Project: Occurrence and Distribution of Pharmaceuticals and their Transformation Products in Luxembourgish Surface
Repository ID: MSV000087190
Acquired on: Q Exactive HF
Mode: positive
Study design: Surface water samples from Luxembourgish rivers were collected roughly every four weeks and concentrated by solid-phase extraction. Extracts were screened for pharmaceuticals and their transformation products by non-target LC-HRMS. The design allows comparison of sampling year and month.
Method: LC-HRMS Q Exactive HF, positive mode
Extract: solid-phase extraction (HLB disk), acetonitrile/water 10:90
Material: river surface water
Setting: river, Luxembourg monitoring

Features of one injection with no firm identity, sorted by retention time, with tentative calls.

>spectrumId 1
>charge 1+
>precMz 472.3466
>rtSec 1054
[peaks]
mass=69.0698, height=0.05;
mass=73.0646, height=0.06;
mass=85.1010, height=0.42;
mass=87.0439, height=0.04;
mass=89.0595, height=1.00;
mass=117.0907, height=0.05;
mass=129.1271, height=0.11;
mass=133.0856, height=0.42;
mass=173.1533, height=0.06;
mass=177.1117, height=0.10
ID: [M+NH4]+ of C22H46O9; best candidate, uncertain: CCCCCCOCCOCCOCCOCCOCCOCCOCCOCCO.
Fragment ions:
m/z 177.1117 C8H17O4+
m/z 173.1533 C10H21O2+
m/z 133.0856 C6H13O3+
m/z 129.1271 C8H17O+
m/z 117.0907 C6H13O2+
m/z 89.0595 C4H9O2+
m/z 85.1010 C6H13+
m/z 73.0646 C4H9O+
m/z 69.0698 C5H9+
Possible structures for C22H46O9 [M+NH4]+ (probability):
CCCCCCOCCOCCOCCOCCOCCOCCOCCOCCO, p=0.59
CCC(C)CCOCCOCCOCCOCCOCCOCCOCCOCCO, p=0.08
none of these, p=0.33

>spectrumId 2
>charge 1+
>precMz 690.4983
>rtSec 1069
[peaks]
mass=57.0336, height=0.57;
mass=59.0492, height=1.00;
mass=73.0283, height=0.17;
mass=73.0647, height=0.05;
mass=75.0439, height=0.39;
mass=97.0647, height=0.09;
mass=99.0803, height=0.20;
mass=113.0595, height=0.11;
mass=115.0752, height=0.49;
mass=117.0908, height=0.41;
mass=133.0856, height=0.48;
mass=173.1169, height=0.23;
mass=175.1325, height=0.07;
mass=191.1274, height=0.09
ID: By mass alone: 133.0856 C6H13O3+, 117.0908 C6H13O2+, 115.0752 C6H11O2+, 113.0595 C6H9O2+, 99.0803 C6H11O+, 97.0647 C6H9O+, 75.0439 C3H7O2+, 73.0647 C4H9O+, 73.0283 C3H5O2+, 59.0492 C3H7O+, 57.0336 C3H5O+. Possible markers: 133.0856 (polyethylene glycol unit).

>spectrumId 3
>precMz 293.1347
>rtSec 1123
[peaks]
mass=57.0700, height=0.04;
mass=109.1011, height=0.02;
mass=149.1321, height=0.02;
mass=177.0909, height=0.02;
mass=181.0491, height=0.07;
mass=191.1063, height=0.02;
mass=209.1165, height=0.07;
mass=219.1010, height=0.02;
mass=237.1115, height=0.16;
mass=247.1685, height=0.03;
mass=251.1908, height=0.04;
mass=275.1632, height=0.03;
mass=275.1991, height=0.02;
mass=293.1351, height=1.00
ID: Tentative composition C14H22NaO5+. Another ion of the same compound would help confirm this.
Fragment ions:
m/z 293.1351 C14H22NaO5+ (precursor)
m/z 237.1115 C13H17O4+ loss of CH5NaO
m/z 219.1010 C13H15O3+ loss of CH7NaO2
m/z 209.1165 C12H17O3+ loss of C2H5NaO2
m/z 191.1063 C12H15O2+
m/z 181.0491 C9H9O4+
m/z 177.0909 C11H13O2+
m/z 149.1321 C11H17+
m/z 109.1011 C8H13+
m/z 57.0700 C4H9+

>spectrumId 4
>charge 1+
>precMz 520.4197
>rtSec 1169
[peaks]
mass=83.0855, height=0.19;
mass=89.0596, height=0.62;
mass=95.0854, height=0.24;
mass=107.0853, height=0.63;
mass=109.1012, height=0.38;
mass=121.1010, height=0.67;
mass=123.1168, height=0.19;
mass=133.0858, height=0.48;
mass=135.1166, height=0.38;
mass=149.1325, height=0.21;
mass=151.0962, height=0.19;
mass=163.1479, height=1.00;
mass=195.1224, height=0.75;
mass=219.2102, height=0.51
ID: Candidate ion formulas, none certain: C28H58NO7+ (score 0.83, explains 100%). The first would be C28H54O7 as [M+NH4]+. If C28H58NO7+: fragments: 219.2102 C16H27+, 195.1224 C8H19O5+, 163.1479 C12H19+, 151.0962 C6H15O4+, 149.1325 C11H17+, 135.1166 C10H15+, 123.1168 C9H15+, 121.1010 C9H13+, 109.1012 C8H13+, 107.0853 C8H11+, 95.0854 C7H11+, 83.0855 C6H11+.

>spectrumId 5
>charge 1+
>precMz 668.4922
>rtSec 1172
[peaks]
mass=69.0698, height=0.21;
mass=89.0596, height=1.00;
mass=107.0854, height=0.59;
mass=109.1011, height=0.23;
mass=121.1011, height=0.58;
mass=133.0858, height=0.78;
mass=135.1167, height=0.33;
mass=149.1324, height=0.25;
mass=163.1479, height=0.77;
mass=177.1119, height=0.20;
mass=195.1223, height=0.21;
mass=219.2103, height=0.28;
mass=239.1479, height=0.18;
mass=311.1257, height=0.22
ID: Tentative composition C34H70NO11+.
Fragment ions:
m/z 239.1479 C10H23O6+
m/z 219.2103 C16H27+
m/z 195.1223 C8H19O5+
m/z 177.1119 C8H17O4+
m/z 163.1479 C12H19+
m/z 149.1324 C11H17+
m/z 135.1167 C10H15+
m/z 133.0858 C6H13O3+
m/z 121.1011 C9H13+
m/z 109.1011 C8H13+
m/z 107.0854 C8H11+
m/z 89.0596 C4H9O2+
m/z 69.0698 C5H9+

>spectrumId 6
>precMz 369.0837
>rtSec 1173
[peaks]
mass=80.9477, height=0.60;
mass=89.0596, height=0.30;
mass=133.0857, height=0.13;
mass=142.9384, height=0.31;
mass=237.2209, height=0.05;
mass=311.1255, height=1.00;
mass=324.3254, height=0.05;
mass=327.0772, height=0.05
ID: By mass alone: 133.0857 C6H13O3+, 89.0596 C4H9O2+. Possible markers: 89.0596 (polyethylene glycol unit).

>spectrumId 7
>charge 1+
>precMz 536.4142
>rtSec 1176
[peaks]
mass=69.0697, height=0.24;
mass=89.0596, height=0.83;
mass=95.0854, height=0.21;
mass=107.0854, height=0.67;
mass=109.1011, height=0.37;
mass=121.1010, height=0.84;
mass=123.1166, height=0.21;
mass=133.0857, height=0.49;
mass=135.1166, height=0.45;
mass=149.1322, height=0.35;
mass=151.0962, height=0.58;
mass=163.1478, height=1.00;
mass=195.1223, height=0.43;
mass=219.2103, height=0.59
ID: Likely formula C28H54O8 ([M+NH4]+, ion C28H58NO8+).
Fragment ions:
m/z 219.2103 C16H27+
m/z 195.1223 C8H19O5+
m/z 163.1478 C12H19+
m/z 151.0962 C6H15O4+
m/z 149.1322 C11H17+
m/z 135.1166 C10H15+
m/z 123.1166 C9H15+
m/z 121.1010 C9H13+
m/z 109.1011 C8H13+
m/z 107.0854 C8H11+
m/z 95.0854 C7H11+
m/z 69.0697 C5H9+

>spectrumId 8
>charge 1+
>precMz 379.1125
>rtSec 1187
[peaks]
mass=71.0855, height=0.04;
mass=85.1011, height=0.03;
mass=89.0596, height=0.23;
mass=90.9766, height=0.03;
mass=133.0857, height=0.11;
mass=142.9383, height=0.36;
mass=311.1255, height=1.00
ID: By mass alone: 133.0857 C6H13O3+, 89.0596 C4H9O2+. Possible markers: 89.0596 (polyethylene glycol unit).

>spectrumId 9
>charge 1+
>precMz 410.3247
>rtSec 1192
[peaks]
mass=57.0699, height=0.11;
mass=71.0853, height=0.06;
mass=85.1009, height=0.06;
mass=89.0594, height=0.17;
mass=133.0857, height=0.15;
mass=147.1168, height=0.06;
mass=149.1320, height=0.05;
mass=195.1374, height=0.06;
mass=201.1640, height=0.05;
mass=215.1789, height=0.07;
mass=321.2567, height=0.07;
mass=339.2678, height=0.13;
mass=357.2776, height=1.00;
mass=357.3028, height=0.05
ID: Likely Deoxycholic acid, CC(CCC(=O)O)C1CCC2C3CCC4CC(O)CCC4(C)C3CC(O)C12C or a close isomer (C24H40O4, [M+NH4]+).
Fragment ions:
m/z 357.2776 C24H37O2+ loss of 2 H2O + NH3
m/z 339.2678 C24H35O+ loss of H9NO3
m/z 321.2567 C24H33+ loss of H11NO4
m/z 215.1789 C16H23+
m/z 201.1640 C15H21+
m/z 195.1374 C12H19O2+
m/z 149.1320 C11H17+
m/z 147.1168 C11H15+
m/z 85.1009 C6H13+
m/z 71.0853 C5H11+
m/z 57.0699 C4H9+
Possible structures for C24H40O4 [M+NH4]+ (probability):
Deoxycholic acid, CC(CCC(=O)O)C1CCC2C3CCC4CC(O)CCC4(C)C3CC(O)C12C, p=0.17
CC1CCC2(C)C(C1)CC(O)C1C3CCC(C(C)CCC(=O)O)C3C(O)CC12, p=0.12
Hyodeoxycholic acid, CC(CCC(=O)O)C1CCC2C3CC(O)C4CC(O)CCC4(C)C3CCC12C, p=0.11
CC(CCC(=O)O)C1CCC2C3CCC4CC(O)CCC4(C)C3C(O)CC12C, p=0.10
11beta,12beta-Dihydroxy-5beta-cholan-24-oic Acid, CC(CCC(=O)O)C1CCC2C3CCC4CCCCC4(C)C3C(O)C(O)C12C, p=0.08
none of these, p=0.42

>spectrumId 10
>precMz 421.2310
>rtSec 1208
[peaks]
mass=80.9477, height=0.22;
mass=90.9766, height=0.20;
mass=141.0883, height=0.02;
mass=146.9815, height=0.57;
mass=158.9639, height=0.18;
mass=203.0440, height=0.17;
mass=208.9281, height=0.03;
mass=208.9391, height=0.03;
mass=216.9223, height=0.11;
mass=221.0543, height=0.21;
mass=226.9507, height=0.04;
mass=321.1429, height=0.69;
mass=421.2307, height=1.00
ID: [M+Na]+ of C18H39O7P, probably Tri(butoxyethyl)phosphate, CCCCOCCOP(=O)(OCCOCCCC)OCCOCCCC. Another ion of the same compound would help confirm this.
Fragment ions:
m/z 421.2307 C18H39NaO7P+ (precursor)
m/z 321.1429 C12H27NaO6P+
m/z 221.0543 C6H15NaO5P+
m/z 203.0440 C6H13NaO4P+
m/z 146.9815 C2H5NaO4P+

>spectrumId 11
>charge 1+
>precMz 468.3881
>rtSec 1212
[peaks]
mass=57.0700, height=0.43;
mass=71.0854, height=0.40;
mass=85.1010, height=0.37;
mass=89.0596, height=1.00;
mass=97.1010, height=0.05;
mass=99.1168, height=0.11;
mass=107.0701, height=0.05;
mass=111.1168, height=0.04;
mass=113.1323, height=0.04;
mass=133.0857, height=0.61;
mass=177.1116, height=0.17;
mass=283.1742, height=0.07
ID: [M+NH4]+ of C24H50O7; a weak lead is Hexaethylene glycol monododecyl ether, CCCCCCCCCCCCOCCOCCOCCOCCOCCOCCO or something close to it.
Fragment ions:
m/z 283.1742 C12H27O7+
m/z 111.1168 C8H15+
m/z 107.0701 C4H11O3+
m/z 99.1168 C7H15+
m/z 97.1010 C7H13+
m/z 85.1010 C6H13+
m/z 71.0854 C5H11+
m/z 57.0700 C4H9+
Possible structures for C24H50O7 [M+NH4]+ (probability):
Hexaethylene glycol monododecyl ether, CCCCCCCCCCCCOCCOCCOCCOCCOCCOCCO, p=0.57
none of these, p=0.43

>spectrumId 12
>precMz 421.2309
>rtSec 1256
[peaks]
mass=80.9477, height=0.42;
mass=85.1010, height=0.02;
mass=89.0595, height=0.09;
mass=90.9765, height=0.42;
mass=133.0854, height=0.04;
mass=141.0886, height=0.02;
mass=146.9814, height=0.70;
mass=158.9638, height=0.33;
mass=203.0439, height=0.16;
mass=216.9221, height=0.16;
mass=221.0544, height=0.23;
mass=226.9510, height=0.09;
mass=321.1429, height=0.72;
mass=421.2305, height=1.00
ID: Likely Tri(butoxyethyl)phosphate, CCCCOCCOP(=O)(OCCOCCCC)OCCOCCCC or a close isomer (C18H39O7P, [M+Na]+). Class: Organic phosphoric acids and derivatives.
Fragment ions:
m/z 421.2305 C18H39NaO7P+ (precursor)
m/z 321.1429 C12H27NaO6P+
m/z 221.0544 C6H15NaO5P+
m/z 203.0439 C6H13NaO4P+
m/z 146.9814 C2H5NaO4P+
m/z 133.0854 C6H13O3+
m/z 89.0595 C4H9O2+
Possible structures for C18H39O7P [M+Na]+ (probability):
Tri(butoxyethyl)phosphate, CCCCOCCOP(=O)(OCCOCCCC)OCCOCCCC, p=0.44
none of these, p=0.56

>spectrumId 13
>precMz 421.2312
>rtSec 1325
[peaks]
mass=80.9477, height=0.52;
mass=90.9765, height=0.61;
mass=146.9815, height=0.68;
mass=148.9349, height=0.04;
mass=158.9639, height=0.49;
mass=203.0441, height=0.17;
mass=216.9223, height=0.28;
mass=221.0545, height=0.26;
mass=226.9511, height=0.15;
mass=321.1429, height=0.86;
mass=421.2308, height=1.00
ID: Likely Tri(butoxyethyl)phosphate, CCCCOCCOP(=O)(OCCOCCCC)OCCOCCCC or a close isomer (C18H39O7P, [M+Na]+).

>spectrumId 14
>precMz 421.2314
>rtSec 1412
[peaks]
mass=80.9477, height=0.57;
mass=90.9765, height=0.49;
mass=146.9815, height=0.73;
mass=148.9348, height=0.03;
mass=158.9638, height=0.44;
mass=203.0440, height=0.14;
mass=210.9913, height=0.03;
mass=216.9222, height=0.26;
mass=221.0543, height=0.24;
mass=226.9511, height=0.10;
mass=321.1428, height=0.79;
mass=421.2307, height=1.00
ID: [M+Na]+ of C18H39O7P; best candidate, uncertain: Tri(butoxyethyl)phosphate, CCCCOCCOP(=O)(OCCOCCCC)OCCOCCCC.
Fragment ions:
m/z 421.2307 C18H39NaO7P+ (precursor)
m/z 321.1428 C12H27NaO6P+
m/z 221.0543 C6H15NaO5P+
m/z 203.0440 C6H13NaO4P+
m/z 146.9815 C2H5NaO4P+
Possible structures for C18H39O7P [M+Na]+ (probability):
Tri(butoxyethyl)phosphate, CCCCOCCOP(=O)(OCCOCCCC)OCCOCCCC, p=0.50
none of these, p=0.50

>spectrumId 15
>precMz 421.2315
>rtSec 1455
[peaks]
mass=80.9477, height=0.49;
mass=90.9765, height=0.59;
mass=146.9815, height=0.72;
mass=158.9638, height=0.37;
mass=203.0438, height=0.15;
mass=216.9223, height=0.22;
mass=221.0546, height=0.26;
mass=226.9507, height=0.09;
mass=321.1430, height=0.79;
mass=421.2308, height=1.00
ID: [M+Na]+ of C18H39O7P; best candidate, uncertain: Tri(butoxyethyl)phosphate, CCCCOCCOP(=O)(OCCOCCCC)OCCOCCCC.
Fragment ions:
m/z 421.2308 C18H39NaO7P+ (precursor)
m/z 321.1430 C12H27NaO6P+
m/z 221.0546 C6H15NaO5P+
m/z 203.0438 C6H13NaO4P+
m/z 146.9815 C2H5NaO4P+
Possible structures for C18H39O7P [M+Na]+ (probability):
Tri(butoxyethyl)phosphate, CCCCOCCOP(=O)(OCCOCCCC)OCCOCCCC, p=0.50
none of these, p=0.50

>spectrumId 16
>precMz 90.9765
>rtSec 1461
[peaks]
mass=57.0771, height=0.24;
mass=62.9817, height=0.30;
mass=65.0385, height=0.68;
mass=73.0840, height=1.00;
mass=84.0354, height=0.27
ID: Losses from the precursor: CO to 62.9817.

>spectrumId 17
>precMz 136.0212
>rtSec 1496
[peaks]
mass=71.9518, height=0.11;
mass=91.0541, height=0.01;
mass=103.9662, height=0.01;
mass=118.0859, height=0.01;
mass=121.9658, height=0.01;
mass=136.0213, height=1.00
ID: Unassigned.

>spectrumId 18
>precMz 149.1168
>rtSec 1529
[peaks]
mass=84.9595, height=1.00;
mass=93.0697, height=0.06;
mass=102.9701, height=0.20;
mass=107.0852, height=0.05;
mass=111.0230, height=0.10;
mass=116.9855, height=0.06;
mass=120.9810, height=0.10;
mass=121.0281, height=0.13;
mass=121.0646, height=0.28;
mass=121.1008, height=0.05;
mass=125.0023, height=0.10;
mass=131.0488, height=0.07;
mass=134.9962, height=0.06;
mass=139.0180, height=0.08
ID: No confident match or formula.

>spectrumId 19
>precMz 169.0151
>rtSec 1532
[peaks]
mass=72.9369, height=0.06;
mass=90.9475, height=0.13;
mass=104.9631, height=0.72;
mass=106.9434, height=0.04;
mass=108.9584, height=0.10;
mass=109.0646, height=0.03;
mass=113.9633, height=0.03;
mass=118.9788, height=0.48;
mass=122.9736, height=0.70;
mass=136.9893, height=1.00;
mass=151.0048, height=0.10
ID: Probably not a sample metabolite as such: iron adduct ion, FeC3H13O4+.

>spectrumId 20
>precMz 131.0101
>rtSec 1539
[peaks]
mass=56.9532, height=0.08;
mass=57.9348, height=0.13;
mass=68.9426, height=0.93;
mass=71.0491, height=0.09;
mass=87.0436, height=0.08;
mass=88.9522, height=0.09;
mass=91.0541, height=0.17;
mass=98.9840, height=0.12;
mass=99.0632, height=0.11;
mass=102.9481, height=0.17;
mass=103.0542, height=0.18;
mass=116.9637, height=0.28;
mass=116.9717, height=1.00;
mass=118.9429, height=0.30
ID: Likely inorganic or metal-containing ion.

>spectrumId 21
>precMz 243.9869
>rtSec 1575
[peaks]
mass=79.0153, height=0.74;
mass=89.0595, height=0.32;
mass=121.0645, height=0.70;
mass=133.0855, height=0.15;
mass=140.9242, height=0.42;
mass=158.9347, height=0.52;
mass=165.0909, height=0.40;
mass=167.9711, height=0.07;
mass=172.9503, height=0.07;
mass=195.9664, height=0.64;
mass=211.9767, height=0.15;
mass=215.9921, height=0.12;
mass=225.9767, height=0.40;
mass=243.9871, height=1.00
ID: Losses from the precursor: H2O to 225.9767, CO to 215.9921.

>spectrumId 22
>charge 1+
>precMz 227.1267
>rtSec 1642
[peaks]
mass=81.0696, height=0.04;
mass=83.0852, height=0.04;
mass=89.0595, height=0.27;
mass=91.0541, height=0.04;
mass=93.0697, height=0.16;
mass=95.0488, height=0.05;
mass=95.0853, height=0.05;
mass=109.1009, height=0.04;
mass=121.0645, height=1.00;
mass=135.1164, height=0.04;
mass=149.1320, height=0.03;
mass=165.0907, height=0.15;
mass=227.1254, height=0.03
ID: Likely formula C12H18O4 ([M+H]+, ion C12H19O4+).
Fragment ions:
m/z 227.1254 C12H19O4+ (precursor)
m/z 165.0907 C10H13O2+ loss of C2H6O2
m/z 135.1164 C10H15+ loss of C2H4O4
m/z 121.0645 C8H9O+
m/z 95.0853 C7H11+
m/z 95.0488 C6H7O+
m/z 93.0697 C7H9+
m/z 91.0541 C7H7+
m/z 89.0595 C4H9O2+
Possible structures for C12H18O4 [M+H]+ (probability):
2-[2-(2-phenoxyethoxy)ethoxy]ethanol, OCCOCCOCCOc1ccccc1, p=0.29
none of these, p=0.71
